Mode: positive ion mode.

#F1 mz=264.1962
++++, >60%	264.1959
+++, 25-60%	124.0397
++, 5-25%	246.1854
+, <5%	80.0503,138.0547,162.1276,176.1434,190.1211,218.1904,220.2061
Neutral losses: H2O to 246.1854, CO2 to 220.2061, CH2O2 to 218.1904. By mass alone: 80.0503 C5H6N+. Elutes at 75.1 min.

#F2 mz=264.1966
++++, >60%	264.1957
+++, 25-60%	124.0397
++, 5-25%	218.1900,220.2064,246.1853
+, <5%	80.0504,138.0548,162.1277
Neutral losses: CO2 to 220.2064. By mass alone: 80.0504 C5H6N+. Elutes at 75.1 min.

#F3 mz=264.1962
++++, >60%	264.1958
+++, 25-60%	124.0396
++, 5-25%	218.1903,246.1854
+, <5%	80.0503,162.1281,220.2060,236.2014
Likely formula C16H25NO2 ([M+H]+, ion C16H26NO2+). Estimated probability 0.75. Elutes at 75.2 min.
Peaks:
  264.1958 C16H26NO2+ (precursor)
  162.1281 C11H16N+ (loss of C5H10O2)
  124.0396 C6H6NO2+ (loss of C10H20)
  80.0503 C5H6N+ (loss of C11H20O2)

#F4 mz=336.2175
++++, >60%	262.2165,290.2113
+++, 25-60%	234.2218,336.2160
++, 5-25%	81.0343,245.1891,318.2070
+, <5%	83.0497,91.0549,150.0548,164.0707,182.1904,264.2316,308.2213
Neutral losses: CH2O2 to 290.2113, C2H2O3 to 262.2165. By mass alone: 81.0343 C5H5O+. Elutes at 75.2 min.

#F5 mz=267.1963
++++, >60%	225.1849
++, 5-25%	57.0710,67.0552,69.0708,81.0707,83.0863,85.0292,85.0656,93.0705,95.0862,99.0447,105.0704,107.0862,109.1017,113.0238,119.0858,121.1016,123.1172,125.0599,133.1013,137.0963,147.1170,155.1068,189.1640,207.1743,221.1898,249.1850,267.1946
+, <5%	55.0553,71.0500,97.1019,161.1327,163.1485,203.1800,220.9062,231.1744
Ion formula probably C16H27O3+. Elutes at 75.2 min.

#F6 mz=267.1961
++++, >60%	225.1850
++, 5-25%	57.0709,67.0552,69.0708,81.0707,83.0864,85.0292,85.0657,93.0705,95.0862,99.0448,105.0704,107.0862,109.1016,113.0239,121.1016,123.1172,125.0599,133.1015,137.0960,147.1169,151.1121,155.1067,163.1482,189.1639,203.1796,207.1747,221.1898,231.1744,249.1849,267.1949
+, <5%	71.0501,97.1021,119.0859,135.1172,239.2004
Ion formula probably C16H27O3+. Elutes at 75.2 min.

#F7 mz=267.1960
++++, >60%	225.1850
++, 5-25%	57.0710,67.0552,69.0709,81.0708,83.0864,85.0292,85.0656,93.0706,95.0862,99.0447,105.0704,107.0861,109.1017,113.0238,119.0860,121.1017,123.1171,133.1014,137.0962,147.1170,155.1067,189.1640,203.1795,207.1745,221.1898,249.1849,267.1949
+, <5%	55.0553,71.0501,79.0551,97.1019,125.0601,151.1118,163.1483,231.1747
Ion formula probably C16H27O3+. Elutes at 75.3 min.

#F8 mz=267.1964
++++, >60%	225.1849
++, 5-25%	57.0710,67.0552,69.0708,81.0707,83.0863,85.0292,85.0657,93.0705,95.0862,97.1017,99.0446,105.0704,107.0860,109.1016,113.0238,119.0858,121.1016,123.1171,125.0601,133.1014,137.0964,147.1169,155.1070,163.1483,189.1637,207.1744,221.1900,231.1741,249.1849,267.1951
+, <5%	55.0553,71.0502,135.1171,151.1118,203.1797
Ion formula probably C16H27O3+. Elutes at 75.3 min.

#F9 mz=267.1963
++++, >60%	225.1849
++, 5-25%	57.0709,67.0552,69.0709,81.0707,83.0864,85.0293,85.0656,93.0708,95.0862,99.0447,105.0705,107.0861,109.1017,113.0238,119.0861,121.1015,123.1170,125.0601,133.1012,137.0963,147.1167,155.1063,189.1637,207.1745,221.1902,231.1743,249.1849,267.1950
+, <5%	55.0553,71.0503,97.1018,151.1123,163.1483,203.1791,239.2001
Ion formula probably C16H27O3+. Elutes at 75.3 min.

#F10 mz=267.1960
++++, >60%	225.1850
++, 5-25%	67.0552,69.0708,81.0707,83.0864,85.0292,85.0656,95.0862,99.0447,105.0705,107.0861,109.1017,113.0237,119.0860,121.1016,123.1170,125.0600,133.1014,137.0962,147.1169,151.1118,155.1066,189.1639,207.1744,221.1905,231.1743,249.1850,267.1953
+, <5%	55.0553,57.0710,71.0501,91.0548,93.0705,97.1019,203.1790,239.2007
Ion formula probably C16H27O3+. Elutes at 75.3 min.

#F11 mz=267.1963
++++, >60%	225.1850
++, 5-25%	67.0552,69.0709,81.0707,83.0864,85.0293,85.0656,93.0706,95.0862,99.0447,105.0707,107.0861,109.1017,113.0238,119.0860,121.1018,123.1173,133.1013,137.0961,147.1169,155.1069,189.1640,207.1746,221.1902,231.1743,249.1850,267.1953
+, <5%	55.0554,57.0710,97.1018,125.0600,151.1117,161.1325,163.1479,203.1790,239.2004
Ion formula probably C16H27O3+. Elutes at 75.3 min.

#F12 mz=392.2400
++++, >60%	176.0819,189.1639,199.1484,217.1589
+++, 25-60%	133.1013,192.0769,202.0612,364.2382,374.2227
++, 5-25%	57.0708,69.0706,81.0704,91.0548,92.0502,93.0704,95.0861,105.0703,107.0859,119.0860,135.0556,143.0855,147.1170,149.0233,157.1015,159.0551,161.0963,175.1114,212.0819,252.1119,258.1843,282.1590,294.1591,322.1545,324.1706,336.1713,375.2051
By mass alone: 157.1015 C12H13+, 133.1013 C10H13+, 119.0860 C9H11+, 107.0859 C8H11+, 105.0703 C8H9+, 95.0861 C7H11+, 93.0704 C7H9+, 92.0502 C6H6N+, 91.0548 C7H7+, 81.0704 C6H9+, 69.0706 C5H9+, 57.0708 C4H9+. Possible markers: 91.0548 (benzyl or tropylium). Elutes at 75.3 min.

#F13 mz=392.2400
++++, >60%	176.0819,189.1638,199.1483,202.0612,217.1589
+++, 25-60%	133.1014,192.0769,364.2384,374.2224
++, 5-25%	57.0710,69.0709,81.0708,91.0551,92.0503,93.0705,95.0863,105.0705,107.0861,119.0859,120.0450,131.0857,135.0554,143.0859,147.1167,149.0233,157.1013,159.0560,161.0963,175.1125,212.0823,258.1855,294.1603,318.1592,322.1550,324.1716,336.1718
By mass alone: 143.0859 C11H11+, 133.1014 C10H13+, 131.0857 C10H11+, 119.0859 C9H11+, 107.0861 C8H11+, 105.0705 C8H9+, 95.0863 C7H11+, 93.0705 C7H9+, 92.0503 C6H6N+, 91.0551 C7H7+, 81.0708 C6H9+, 69.0709 C5H9+. Elutes at 75.4 min.

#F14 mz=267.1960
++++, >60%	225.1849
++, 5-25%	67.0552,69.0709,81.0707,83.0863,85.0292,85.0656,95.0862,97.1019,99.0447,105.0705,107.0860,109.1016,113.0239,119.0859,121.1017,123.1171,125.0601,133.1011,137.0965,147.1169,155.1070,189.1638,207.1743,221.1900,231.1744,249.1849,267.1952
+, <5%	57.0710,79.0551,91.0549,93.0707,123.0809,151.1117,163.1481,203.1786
Ion formula probably C16H27O3+. Elutes at 75.4 min.

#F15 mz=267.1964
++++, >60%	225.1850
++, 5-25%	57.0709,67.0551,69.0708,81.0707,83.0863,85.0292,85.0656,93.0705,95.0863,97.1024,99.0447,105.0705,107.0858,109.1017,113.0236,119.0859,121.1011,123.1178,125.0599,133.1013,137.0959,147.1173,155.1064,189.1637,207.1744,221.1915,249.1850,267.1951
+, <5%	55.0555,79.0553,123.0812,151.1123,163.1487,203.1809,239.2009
Ion formula probably C16H27O3+. Elutes at 75.4 min.

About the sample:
Source: Streptomyces coelicolor
Acquired on: Diones UltiMate 3000
Preparation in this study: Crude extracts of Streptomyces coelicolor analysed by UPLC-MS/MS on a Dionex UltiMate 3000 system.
Dataset: Streptomyces data August 2019
